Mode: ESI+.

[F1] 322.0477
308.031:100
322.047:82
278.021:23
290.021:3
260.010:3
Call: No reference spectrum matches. Formula candidates: C15H13ClNO5+, score 0.23. tR 529 s.

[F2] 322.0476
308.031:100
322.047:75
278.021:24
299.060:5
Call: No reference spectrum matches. Formula candidates: C15H13ClNO5+, score 0.17. tR 576 s.

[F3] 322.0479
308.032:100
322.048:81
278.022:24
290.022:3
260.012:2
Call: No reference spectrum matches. No confident formula. tR 653 s.

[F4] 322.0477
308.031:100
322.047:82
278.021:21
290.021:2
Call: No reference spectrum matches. Formula candidates: C15H13ClNO5+, score 0.23. tR 545 s.

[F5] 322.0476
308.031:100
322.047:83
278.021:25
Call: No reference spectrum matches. Formula candidates: C14H13NO6P+, score 0.18; C15H13ClNO5+, score 0.10. tR 607 s.

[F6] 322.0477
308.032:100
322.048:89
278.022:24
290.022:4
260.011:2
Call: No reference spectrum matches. Formula candidates: C14H13NO6P+, score 0.10; C15H13ClNO5+, score 0.09. tR 634 s.

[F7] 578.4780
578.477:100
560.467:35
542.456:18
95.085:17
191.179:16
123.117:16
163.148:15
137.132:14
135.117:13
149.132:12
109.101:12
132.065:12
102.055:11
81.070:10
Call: Tentatively CC1(C)CCCC2(C)C1CCC1(C)C2CCC2C3(C)CCC(C(CO)CC(O)C(O)C(O)C(O)CN)C3CCC21C or a related isomer (C35H63NO5, [M+H]+). tR 600 s.
Structure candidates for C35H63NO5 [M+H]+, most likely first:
  35-Amino-30,31,32,33,34-bacteriohopanepentol, CC(C(O)C(O)C(O)C(O)C(O)CN)C1CCC2(C)C1CCC1(C)C2CCC2C3(C)CCCC(C)(C)C3CCC21C (0.07)
  CC1(C)CCCC2(C)C1CCC1(C)C2CCC2C3(C)CCC(C(CO)CC(O)C(O)C(O)C(O)CN)C3CCC21C (0.03)
  something else (0.90)
Fragment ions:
  m/z 578.477 precursor
  m/z 560.467 C35H62NO4+ (H2O lost)
  m/z 542.456 C35H60NO3+ (2 H2O lost)
  m/z 191.179 C14H23+
  m/z 163.148 C12H19+
  m/z 149.132 C11H17+
  m/z 137.132 C10H17+
  m/z 135.117 C10H15+
  m/z 132.065 C5H10NO3+
  m/z 123.117 C9H15+
  m/z 109.101 C8H13+
  m/z 102.055 C4H8NO2+
  m/z 95.085 C7H11+
  m/z 81.070 C6H9+

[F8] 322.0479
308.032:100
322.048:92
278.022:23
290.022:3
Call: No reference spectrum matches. No confident formula. tR 659 s.

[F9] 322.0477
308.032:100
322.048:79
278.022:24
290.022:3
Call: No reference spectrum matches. Formula candidates: C14H13NO6P+, score 0.12; C15H13ClNO5+, score 0.09. tR 628 s.

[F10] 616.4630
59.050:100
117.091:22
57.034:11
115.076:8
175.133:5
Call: Likely PPG (10), CC(O)COC(C)COC(C)COC(C)COC(C)COC(C)COC(C)COC(C)COC(C)COC(C)CO (C30H62O11, [M+NH4]+). Class: Organooxygen compounds. tR 667 s.
Structure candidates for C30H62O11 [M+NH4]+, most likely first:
  PPG (10), CC(O)COC(C)COC(C)COC(C)COC(C)COC(C)COC(C)COC(C)COC(C)COC(C)CO (0.70)
  CC(O)COC(C)COC(C)COC(C)COC(C)COCC(C)OCC(C)OCC(C)OCC(C)OCC(C)O (0.06)
  something else (0.24)
Fragment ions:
  m/z 175.133 C9H19O3+
  m/z 117.091 C6H13O2+
  m/z 115.076 C6H11O2+
  m/z 59.050 C3H7O+
  m/z 57.034 C3H5O+

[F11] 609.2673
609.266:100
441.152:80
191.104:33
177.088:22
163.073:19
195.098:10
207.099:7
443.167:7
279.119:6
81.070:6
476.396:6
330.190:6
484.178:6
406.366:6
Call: Likely formula C32H42O10 ([M+Na]+, ion C32H42NaO10+). Class: Prenol lipids. This scan alone may not settle the call. tR 545 s.
Structure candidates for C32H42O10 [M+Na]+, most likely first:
  Isoyuanhuadine, C=C(C)C12OC3(C=CC=CCCCCC)OC1C1C4OC4(CO)C(O)C4(O)C(=O)C(C)=CC4C1(O3)C(C)C2OC(C)=O (0.40)
  something else (0.60)
Fragment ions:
  m/z 609.266 precursor
  m/z 443.167 C22H28NaO8+ (C10H14O2 lost)
  m/z 441.152 C22H26NaO8+ (C10H16O2 lost)
  m/z 279.119 C13H20NaO5+
  m/z 207.099 C10H16NaO3+
  m/z 195.098 C9H16NaO3+
  m/z 191.104 C10H16NaO2+
  m/z 177.088 C9H14NaO2+
  m/z 163.073 C8H12NaO2+
  m/z 81.070 C6H9+

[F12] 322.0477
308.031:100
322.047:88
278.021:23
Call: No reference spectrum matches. Formula candidates: C15H13ClNO5+, score 0.23. tR 594 s.

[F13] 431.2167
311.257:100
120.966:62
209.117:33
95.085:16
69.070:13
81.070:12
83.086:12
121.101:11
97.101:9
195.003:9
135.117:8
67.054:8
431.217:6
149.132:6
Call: Likely formula C19H37O7P ([M+Na]+, ion C19H37NaO7P+). Class: Glycerophospholipids. tR 544 s.
Fragment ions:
  m/z 431.217 precursor
  m/z 311.257 C17H36NaO3+ (C2HO4P lost)
  m/z 209.117 C12H17O3+
  m/z 195.003 C3H9NaO6P+
  m/z 149.132 C11H17+
  m/z 135.117 C10H15+
  m/z 121.101 C9H13+
  m/z 97.101 C7H13+
  m/z 95.085 C7H11+
  m/z 83.086 C6H11+
  m/z 81.070 C6H9+
  m/z 69.070 C5H9+
  m/z 67.054 C5H7+

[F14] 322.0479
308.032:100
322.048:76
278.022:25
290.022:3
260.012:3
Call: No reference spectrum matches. No confident formula. tR 640 s.

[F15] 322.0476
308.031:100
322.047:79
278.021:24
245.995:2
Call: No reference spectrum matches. Formula candidates: C15H13ClNO5+, score 0.25. tR 587 s.

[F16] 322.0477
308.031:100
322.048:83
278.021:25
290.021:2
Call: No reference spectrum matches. Formula candidates: C14H13NO6P+, score 0.13; C15H13ClNO5+, score 0.09. tR 601 s.

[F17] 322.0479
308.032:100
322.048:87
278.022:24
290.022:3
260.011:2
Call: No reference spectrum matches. No confident formula. tR 672 s.

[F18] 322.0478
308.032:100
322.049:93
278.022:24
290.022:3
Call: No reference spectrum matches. Formula candidates: C14H13NO6P+, score 0.08. tR 647 s.

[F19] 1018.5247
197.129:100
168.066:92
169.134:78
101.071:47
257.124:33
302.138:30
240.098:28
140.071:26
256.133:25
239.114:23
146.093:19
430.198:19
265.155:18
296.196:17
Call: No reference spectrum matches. No confident formula. Fragments with one fitting formula: 169.134 C9H17N2O+, 168.066 C8H10NO3+, 140.071 C7H10NO2+, 101.071 C4H9N2O+. tR 547 s.

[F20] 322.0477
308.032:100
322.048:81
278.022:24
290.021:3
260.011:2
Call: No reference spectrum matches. Formula candidates: C14H13NO6P+, score 0.11; C15H13ClNO5+, score 0.09. tR 622 s.

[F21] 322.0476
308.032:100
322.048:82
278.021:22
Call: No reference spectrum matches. Formula candidates: C14H13NO6P+, score 0.20; C15H13ClNO5+, score 0.10. tR 567 s.

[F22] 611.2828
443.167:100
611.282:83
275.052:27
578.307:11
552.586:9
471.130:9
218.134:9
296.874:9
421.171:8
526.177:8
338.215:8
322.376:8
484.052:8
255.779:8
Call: Ion formula probably C32H44NaO10+. tR 519 s.
Fragment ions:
  m/z 611.282 precursor
  m/z 443.167 C22H28NaO8+ (C10H16O2 lost)
  m/z 275.052 C12H12NaO6+

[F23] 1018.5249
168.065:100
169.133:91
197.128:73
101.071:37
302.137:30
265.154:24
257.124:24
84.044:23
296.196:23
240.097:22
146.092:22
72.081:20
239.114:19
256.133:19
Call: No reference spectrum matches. No confident formula. Fragments with one fitting formula: 146.092 C5H12N3O2+, 101.071 C4H9N2O+, 84.044 C4H6NO+, 72.081 C4H10N+. Often a marker: 84.044 (glutamate or glutamine fragment); isomers are possible. tR 527 s.

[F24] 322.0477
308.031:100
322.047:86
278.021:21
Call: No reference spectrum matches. Formula candidates: C15H13ClNO5+, score 0.25. tR 581 s.

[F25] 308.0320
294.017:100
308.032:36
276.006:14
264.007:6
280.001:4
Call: Ion formula probably C14H11ClNO5+. tR 653 s.
Fragment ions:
  m/z 308.032 precursor
  m/z 294.017 C13H9ClNO5+ (CH2 lost)
  m/z 280.001 C12H7ClNO5+ (C2H4 lost)
  m/z 276.006 C13H7ClNO4+ (CH4O lost)
  m/z 264.007 C12H7ClNO4+ (C2H4O lost)

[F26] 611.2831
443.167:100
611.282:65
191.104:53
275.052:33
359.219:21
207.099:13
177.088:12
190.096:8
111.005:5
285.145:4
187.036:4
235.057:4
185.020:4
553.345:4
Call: Ion formula probably C32H44NaO10+. tR 528 s.
Fragment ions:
  m/z 611.282 precursor
  m/z 443.167 C22H28NaO8+ (C10H16O2 lost)
  m/z 359.219 C20H32NaO4+
  m/z 285.145 C16H22NaO3+
  m/z 275.052 C12H12NaO6+
  m/z 207.099 C10H16NaO3+
  m/z 191.104 C10H16NaO2+
  m/z 177.088 C9H14NaO2+
  m/z 111.005 C3H4NaO3+

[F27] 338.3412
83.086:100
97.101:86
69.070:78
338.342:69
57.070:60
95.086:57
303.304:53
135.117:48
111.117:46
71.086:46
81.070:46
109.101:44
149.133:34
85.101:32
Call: Likely formula C22H43NO ([M+H]+, ion C22H44NO+). Class: Fatty Acyls. tR 625 s.
Fragment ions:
  m/z 338.342 precursor
  m/z 303.304 C22H39+ (H2O + NH3 lost)
  m/z 149.133 C11H17+ (C11H27NO lost)
  m/z 135.117 C10H15+
  m/z 111.117 C8H15+
  m/z 109.101 C8H13+
  m/z 97.101 C7H13+
  m/z 95.086 C7H11+
  m/z 85.101 C6H13+
  m/z 83.086 C6H11+
  m/z 81.070 C6H9+
  m/z 71.086 C5H11+
  m/z 69.070 C5H9+
  m/z 57.070 C4H9+

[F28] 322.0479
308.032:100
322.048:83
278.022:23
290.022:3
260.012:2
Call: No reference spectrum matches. No confident formula. tR 666 s.

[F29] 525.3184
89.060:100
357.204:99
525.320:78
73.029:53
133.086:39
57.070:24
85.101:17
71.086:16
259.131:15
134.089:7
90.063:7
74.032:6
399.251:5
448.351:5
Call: Likely formula C30H46O6 ([M+Na]+, ion C30H46NaO6+). tR 631 s.
Fragment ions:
  m/z 525.320 precursor
  m/z 259.131 C14H20NaO3+
  m/z 85.101 C6H13+
  m/z 73.029 C3H5O2+
  m/z 71.086 C5H11+
  m/z 57.070 C4H9+

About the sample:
Source: Methylobacter tundripaludum
Instrument: Q-Exactive
Preparation in this study: Q-Exactive LC-MS/MS with collision energy 15 or stepped; HPLC fractions of extract re-analysed.
Genotype: wild type
Study: Methylobacter Natural Product Discovery
